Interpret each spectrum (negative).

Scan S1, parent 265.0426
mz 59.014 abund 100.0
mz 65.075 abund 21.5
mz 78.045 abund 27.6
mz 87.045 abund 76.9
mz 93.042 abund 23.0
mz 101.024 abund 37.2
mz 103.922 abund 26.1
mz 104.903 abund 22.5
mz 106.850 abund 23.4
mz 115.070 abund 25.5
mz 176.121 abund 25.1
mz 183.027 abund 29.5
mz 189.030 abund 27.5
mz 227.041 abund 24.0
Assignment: No formula scored well. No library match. RT = 7.5 min CE 20.

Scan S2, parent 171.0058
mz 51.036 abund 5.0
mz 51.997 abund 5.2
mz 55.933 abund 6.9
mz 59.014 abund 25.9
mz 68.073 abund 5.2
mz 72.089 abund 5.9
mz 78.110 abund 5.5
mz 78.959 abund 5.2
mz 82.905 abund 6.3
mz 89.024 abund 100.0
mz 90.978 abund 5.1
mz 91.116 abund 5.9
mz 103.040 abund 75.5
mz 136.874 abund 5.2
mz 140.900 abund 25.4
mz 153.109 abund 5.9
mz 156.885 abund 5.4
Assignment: No formula scored well. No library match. RT = 7.5 min CE 25.

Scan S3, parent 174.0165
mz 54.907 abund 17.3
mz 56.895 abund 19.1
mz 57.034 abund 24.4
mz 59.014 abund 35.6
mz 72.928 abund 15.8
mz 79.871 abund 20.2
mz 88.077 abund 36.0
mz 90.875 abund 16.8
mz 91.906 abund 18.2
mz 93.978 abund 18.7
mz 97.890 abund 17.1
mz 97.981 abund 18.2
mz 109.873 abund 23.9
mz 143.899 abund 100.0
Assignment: Likely inorganic or metal-containing ion. RT = 7.5 min CE 25.

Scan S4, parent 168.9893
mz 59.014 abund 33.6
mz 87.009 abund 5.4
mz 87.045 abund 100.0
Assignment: No formula scored well. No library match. RT = 7.5 min CE 25.

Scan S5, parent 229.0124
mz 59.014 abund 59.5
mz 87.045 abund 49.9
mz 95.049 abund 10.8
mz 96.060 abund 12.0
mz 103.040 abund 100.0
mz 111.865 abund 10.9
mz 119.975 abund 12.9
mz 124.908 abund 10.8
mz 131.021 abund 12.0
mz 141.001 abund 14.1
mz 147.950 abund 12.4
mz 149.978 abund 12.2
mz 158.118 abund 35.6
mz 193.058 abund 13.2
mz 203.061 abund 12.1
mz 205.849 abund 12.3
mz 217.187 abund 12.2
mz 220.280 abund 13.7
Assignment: Likely formula C5H11O8P ([M-H]-, ion C5H10O8P-). A better scan would help confirm this. RT = 7.5 min CE 30.
Chance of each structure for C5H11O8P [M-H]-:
ribose 1-phosphate, O=P(O)(O)OC1OC(CO)C(O)C1O 0.19
beta-Arabinose 1-phosphate, O=P(O)(O)OC1OCC(O)C(O)C1O 0.06
none of these 0.75
Assigned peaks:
103.040: C4H7O3-
87.045: C4H7O2-
59.014: C2H3O2-

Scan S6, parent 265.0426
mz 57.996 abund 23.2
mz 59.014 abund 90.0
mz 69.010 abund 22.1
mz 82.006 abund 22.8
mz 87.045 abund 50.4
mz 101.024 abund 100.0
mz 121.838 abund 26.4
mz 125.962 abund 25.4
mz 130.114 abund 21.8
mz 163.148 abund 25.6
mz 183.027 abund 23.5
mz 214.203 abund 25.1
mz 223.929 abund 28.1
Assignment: No formula scored well. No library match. RT = 7.5 min CE 20.

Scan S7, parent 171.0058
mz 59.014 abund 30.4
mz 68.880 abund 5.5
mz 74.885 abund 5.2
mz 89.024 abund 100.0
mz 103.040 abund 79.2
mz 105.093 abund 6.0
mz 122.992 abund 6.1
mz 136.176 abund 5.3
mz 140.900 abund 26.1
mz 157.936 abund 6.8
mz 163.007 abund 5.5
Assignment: No formula scored well. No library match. RT = 7.5 min CE 25.

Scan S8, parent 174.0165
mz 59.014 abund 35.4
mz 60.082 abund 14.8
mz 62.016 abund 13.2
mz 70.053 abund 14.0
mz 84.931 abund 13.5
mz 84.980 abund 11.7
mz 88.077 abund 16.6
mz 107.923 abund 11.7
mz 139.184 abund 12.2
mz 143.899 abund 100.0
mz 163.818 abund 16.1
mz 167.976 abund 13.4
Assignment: No formula scored well. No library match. RT = 7.5 min CE 25.

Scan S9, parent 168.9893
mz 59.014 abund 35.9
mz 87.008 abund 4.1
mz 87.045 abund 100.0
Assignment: No formula scored well. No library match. RT = 7.6 min CE 25.

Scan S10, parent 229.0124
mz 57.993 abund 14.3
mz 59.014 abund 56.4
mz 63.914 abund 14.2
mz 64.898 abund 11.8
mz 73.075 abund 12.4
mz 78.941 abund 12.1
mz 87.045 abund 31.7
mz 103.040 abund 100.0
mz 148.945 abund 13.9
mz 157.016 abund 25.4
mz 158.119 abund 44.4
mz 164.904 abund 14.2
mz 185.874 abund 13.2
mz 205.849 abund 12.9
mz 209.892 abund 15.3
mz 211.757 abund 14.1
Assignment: The ion is C5H10O8P-. A better scan would help confirm this. Much of the strong signal is not assigned to this ion. RT = 7.6 min CE 30.

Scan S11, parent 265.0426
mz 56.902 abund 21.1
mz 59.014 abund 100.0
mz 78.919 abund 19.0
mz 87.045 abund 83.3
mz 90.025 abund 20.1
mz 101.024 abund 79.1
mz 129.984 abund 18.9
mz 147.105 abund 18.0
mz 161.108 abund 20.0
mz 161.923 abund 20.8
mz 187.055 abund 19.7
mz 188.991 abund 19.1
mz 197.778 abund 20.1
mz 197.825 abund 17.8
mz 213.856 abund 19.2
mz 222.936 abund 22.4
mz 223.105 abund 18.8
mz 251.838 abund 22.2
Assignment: No formula scored well. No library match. RT = 7.6 min CE 20.

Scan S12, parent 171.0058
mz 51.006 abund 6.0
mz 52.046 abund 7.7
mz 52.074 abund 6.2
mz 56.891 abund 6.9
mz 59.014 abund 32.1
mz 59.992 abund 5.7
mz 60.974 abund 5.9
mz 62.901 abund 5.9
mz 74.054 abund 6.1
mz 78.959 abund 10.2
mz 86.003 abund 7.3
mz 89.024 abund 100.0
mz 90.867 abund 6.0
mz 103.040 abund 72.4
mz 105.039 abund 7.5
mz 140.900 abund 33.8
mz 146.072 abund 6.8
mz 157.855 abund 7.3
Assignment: No formula scored well. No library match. RT = 7.6 min CE 25.

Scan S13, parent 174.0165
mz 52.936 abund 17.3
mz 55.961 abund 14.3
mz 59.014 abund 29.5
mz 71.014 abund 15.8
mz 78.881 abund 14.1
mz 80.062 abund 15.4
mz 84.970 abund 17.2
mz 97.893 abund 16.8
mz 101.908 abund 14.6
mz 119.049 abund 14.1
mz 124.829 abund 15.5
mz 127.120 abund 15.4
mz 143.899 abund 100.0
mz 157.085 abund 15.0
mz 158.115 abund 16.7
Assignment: No formula scored well. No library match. RT = 7.6 min CE 25.

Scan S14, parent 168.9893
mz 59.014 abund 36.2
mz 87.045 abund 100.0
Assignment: No formula scored well. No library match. RT = 7.6 min CE 25.

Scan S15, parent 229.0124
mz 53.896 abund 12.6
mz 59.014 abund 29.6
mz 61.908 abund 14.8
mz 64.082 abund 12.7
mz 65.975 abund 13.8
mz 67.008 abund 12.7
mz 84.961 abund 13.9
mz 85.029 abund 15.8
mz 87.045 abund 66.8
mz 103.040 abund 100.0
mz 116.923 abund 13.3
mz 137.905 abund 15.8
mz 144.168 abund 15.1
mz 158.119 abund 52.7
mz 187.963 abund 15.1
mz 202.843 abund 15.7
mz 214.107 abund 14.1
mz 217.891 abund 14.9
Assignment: Ion formula probably C5H10O8P-. A better scan would help confirm this. RT = 7.6 min CE 30.

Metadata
Instrument: Thermo Scientific Orbitrap Fusion
Run type: blank
Project: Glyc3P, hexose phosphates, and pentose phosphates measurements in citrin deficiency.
